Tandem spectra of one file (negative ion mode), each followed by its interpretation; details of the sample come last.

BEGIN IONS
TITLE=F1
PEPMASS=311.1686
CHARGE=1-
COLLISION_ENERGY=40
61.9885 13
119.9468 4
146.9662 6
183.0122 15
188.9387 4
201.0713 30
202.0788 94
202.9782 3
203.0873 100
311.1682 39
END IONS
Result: Ion formula probably C17H27O3S-. Much of the strong signal is not assigned to this ion. Retention 545 s.

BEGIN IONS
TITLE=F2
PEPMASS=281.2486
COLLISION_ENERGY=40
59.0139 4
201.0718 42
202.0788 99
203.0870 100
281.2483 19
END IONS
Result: Composition C18H33O2-; not identified further. Much of the strong signal is not assigned to this ion. Retention 542 s.

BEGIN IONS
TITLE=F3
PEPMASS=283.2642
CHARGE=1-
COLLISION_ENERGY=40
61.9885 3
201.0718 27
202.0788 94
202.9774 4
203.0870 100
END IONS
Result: Composition C18H35O2-; not identified further. Much of the strong signal is not assigned to this ion. Retention 545 s.

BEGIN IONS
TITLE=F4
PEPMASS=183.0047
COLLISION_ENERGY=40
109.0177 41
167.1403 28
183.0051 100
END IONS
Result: C6H3N2O5-; most likely C6H4N2O5 as [M-H]-. No structure assigned. A better scan would help confirm this. Confidence 0.90. Retention 546 s.
Peak assignments: 109.0177 C5H3NO2-•; 183.0051 precursor
Possible structures for C6H4N2O5 [M-H]- (probability): 0.14 2,4-Dinitrophenol, O=[N+]([O-])c1ccc(O)c([N+](=O)[O-])c1; 0.06 2,6-dinitrophenol, O=[N+]([O-])c1cccc([N+](=O)[O-])c1O; 0.05 2,3-Dinitrophenol, O=[N+]([O-])c1cccc(O)c1[N+](=O)[O-]; 0.04 2,5-dinitrophenol, O=[N+]([O-])c1ccc([N+](=O)[O-])c(O)c1; 0.03 1,3-dinitro-7-oxabicyclo[4.1.0]hepta-2,4-diene, O=[N+]([O-])C1=CC2([N+](=O)[O-])OC2C=C1; 0.68 other

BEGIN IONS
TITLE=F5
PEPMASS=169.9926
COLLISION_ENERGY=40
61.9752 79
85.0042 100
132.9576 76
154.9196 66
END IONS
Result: Reads as inorganic or metal-containing ion. Confidence 0.65. Retention 543 s.

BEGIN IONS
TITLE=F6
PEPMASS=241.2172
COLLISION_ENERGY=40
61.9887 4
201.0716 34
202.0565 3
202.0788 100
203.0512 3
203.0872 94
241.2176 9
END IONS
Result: Composition C15H29O2-; not identified further. Much of the strong signal is not assigned to this ion. Retention 547 s.

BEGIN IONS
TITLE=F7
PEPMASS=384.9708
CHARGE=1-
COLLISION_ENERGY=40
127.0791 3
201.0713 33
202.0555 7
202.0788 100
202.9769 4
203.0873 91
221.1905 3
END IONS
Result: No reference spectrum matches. Formula candidates: C16H11Cl2O5S- 0.24. Retention 540 s.

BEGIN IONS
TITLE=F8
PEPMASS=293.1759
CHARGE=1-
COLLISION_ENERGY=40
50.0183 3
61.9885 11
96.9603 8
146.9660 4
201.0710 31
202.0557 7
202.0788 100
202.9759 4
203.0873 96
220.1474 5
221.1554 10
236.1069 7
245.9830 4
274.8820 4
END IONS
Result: Ion formula probably C17H25O4-. Much of the strong signal is not assigned to this ion. Retention 542 s.

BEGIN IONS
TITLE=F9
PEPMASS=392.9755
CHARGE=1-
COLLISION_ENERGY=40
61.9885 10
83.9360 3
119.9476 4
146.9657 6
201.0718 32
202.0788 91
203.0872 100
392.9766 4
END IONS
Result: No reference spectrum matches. Formula candidates: C18H11Cl2O4S- 0.16. Retention 547 s.

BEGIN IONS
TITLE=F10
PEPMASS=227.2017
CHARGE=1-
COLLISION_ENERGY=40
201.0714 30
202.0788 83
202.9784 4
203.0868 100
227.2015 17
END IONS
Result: Composition C14H27O2-; not identified further. Much of the strong signal is not assigned to this ion. Retention 544 s.

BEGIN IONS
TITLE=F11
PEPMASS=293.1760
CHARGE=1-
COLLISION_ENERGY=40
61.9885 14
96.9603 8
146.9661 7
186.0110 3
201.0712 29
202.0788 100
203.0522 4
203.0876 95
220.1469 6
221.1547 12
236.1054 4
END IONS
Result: Ion formula probably C17H25O4-. Much of the strong signal is not assigned to this ion. Retention 547 s.

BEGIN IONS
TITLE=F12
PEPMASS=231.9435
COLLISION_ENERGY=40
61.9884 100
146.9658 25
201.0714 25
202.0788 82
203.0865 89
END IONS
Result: Likely salt cluster ion: N3O9Na2-. A better scan would help confirm this. Confidence 0.95. Retention 543 s.

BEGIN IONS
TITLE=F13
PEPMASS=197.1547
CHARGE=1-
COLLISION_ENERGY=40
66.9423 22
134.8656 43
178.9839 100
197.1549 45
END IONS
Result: Ion formula probably C12H21O2-. Much of the strong signal is not assigned to this ion. The spectrum may be mixed. Retention 546 s.

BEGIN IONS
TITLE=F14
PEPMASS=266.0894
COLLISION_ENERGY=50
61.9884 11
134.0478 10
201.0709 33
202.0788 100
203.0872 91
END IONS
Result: Ion formula probably C10H12N5O4-. Much of the strong signal is not assigned to this ion. The spectrum may be mixed. Retention 544 s.

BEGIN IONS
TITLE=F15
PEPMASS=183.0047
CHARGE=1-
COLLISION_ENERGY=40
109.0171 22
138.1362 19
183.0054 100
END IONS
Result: C6H3N2O5-; most likely C6H4N2O5 as [M-H]-. No structure assigned. A better scan would help confirm this. Confidence 0.90. Retention 541 s.
Peak assignments: 109.0171 C5H3NO2-•; 183.0054 precursor
Possible structures for C6H4N2O5 [M-H]- (probability): 0.14 2,4-Dinitrophenol, O=[N+]([O-])c1ccc(O)c([N+](=O)[O-])c1; 0.06 2,6-dinitrophenol, O=[N+]([O-])c1cccc([N+](=O)[O-])c1O; 0.05 2,3-Dinitrophenol, O=[N+]([O-])c1cccc(O)c1[N+](=O)[O-]; 0.04 2,5-dinitrophenol, O=[N+]([O-])c1ccc([N+](=O)[O-])c(O)c1; 0.03 1,3-dinitro-7-oxabicyclo[4.1.0]hepta-2,4-diene, O=[N+]([O-])C1=CC2([N+](=O)[O-])OC2C=C1; 0.68 other

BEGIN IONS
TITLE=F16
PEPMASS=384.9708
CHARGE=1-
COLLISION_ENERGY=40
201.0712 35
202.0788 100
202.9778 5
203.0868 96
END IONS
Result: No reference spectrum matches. Formula candidates: C16H11Cl2O5S- 0.17. Retention 546 s.

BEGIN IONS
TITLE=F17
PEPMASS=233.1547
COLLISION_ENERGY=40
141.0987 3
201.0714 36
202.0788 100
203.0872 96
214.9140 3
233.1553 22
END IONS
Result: Ion formula probably C15H21O2-. Much of the strong signal is not assigned to this ion. Retention 542 s.

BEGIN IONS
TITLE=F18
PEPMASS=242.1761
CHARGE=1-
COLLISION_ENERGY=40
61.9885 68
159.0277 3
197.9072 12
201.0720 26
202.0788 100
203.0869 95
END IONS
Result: Ion formula probably C13H24NO3-. Much of the strong signal is not assigned to this ion. Retention 542 s.

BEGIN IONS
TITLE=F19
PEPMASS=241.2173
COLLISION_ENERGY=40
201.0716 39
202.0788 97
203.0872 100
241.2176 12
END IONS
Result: Composition C15H29O2-; not identified further. Much of the strong signal is not assigned to this ion. Retention 540 s.

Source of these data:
MS platform: Thermo Orbitrap Exploris 120
Study design: Intestinal epithelial cell-specific TIGAR knockout mice were compared with floxed control mice to test whether accumulation of 6-phosphogluconate and lactate seen in TIGAR-knockout cells is conserved in vivo. Colon tissue from three mice per genotype was analysed by untargeted metabolomics.
Sample metadata: method: QC scan range m/z 150-400; run type: pooled QC; chromatography: HILIC; Atlantis Premier BEH Z-HILIC Column (2.1 × 100 mm, 1.7 μm); material: Colon
Study: Untargeted metabolomics of the colon tissues from TIGARf/f mice and TIGARf/fVil1-Cre mice
Accession: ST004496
